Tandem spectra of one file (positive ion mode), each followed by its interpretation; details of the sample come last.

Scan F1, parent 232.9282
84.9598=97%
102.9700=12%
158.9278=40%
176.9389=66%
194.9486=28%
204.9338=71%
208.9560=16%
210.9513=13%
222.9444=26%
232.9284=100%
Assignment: Reads as inorganic or metal-containing ion. Retention time: 0.2 min.

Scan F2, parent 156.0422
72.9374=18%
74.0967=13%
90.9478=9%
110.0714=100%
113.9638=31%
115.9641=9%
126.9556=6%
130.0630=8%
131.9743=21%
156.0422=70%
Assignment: Reads as inorganic or metal-containing ion. This scan alone may not settle the call. Retention time: 0.2 min.

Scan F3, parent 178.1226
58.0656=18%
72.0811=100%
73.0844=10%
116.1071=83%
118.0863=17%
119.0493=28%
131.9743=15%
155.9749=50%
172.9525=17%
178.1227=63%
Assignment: Composition C11H16NO+; not identified further. Retention time: 0.2 min.

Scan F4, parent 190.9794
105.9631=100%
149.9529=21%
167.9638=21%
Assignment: Reads as inorganic or metal-containing ion. Retention time: 0.2 min.

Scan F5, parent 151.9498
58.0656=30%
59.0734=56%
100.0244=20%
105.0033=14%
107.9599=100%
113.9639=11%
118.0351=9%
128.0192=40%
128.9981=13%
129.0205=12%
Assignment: Losses from the precursor: CO2 to 107.9599. Retention time: 0.2 min.

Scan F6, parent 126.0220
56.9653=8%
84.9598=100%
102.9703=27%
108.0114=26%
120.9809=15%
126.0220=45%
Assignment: C2H7NO3S, seen as [M+H]+; assigned to Taurine, NCCS(=O)(=O)O. Some main peaks are unassigned, so the spectrum may be mixed. Retention time: 0.3 min.

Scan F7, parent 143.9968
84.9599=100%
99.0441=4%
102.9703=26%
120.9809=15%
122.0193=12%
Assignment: Reads as inorganic or metal-containing ion. Retention time: 0.3 min.

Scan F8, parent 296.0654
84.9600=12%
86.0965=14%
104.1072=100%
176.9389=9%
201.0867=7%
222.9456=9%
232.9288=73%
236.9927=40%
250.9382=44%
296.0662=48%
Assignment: [M+K]+ of C8H20NO6P; best candidate, uncertain: Glycero-3-phosphocholine, C[N+](C)(C)CCOP(=O)([O-])OCC(O)CO. Another ion of the same compound would help confirm this. Retention time: 0.3 min.
Fragment ions: 86.0965 C5H12N+; 104.1072 C5H14NO+ (C3H6KO5P lost); 236.9927 C5H11KO6P+ (C3H9N lost); 296.0662 C8H20KNO6P+ (precursor)

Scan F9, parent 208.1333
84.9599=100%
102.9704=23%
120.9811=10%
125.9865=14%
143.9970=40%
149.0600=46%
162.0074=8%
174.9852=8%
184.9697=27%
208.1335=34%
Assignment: Tentative composition C12H18NO2+. Some main peaks are unassigned, so the spectrum may be mixed. Retention time: 0.3 min.

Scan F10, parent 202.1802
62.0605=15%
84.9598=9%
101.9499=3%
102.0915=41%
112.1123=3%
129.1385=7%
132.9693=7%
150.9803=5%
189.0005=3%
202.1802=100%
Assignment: [M+H]+ of C11H23NO2; best candidate, uncertain: 4-Hydroxy-1-(2-hydroxyethyl)-2,2,6,6-tetramethylpiperidine, CC1(C)CC(O)CC(C)(C)N1CCO. Retention time: 0.3 min.
Fragment ions: 62.0605 C2H8NO+ (C9H16O lost); 102.0915 C5H12NO+ (C6H12O lost); 112.1123 C7H14N+ (C4H10O2 lost); 202.1802 C11H24NO2+ (precursor)
Chance of each structure for C11H23NO2 [M+H]+: 4-Hydroxy-1-(2-hydroxyethyl)-2,2,6,6-tetramethylpiperidine, CC1(C)CC(O)CC(C)(C)N1CCO 52%; 1-(2-hydroxyethyl)-2,2,5,5-tetramethylpiperidin-4-ol, CC1(C)CN(CCO)C(C)(C)CC1O 6%; 1-hydroxy-2,2,6-trimethyl-6-propylpiperidin-4-ol, CCCC1(C)CC(O)CC(C)(C)N1O 6%; 1-(2-hydroxyethyl)-2,2,5,6-tetramethylpiperidin-4-ol, CC1C(O)CC(C)(C)N(CCO)C1C 5%; 1-(1-hydroxyethyl)-2,2,6,6-tetramethylpiperidin-4-ol, CC(O)N1C(C)(C)CC(O)CC1(C)C 4%; not listed 27%

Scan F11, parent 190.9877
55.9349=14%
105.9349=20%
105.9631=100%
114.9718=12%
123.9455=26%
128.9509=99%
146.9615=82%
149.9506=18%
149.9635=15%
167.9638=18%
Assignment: Reads as inorganic or metal-containing ion. Retention time: 0.3 min.

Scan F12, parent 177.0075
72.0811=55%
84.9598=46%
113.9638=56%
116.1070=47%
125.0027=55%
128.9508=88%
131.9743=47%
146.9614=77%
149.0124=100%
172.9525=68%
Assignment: Reads as metal adduct ion. Retention time: 0.3 min.

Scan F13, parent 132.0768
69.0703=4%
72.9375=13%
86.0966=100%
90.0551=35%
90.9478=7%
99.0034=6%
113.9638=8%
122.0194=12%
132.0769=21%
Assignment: Composition C4H10N3O2+; not identified further. Some main peaks are unassigned, so the spectrum may be mixed. Retention time: 0.3 min.

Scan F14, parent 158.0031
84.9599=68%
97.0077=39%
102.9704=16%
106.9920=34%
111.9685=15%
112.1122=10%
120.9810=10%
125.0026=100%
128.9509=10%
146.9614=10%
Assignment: Reads as inorganic or metal-containing ion. This scan alone may not settle the call. Retention time: 0.3 min.

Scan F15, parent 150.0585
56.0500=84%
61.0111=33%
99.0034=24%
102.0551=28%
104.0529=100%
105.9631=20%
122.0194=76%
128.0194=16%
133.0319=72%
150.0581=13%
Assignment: [M+H]+ of C5H11NO2S; best candidate, uncertain: Methionine, CSCCC(N)C(=O)O. Class: Carboxylic acids and derivatives. Retention time: 0.3 min.
Fragment ions: 56.0500 C3H6N+ (C2H6O2S lost); 61.0111 C2H5S+ (C3H7NO2 lost); 102.0551 C4H8NO2+ (CH4S lost); 104.0529 C4H10NS+ (CH2O2 lost); 133.0319 C5H9O2S+ (NH3 lost); 150.0581 C5H12NO2S+ (precursor)
Chance of each structure for C5H11NO2S [M+H]+: Methionine, CSCCC(N)C(=O)O 62%; not listed 38%

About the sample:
Sample metadata: blank or medium control
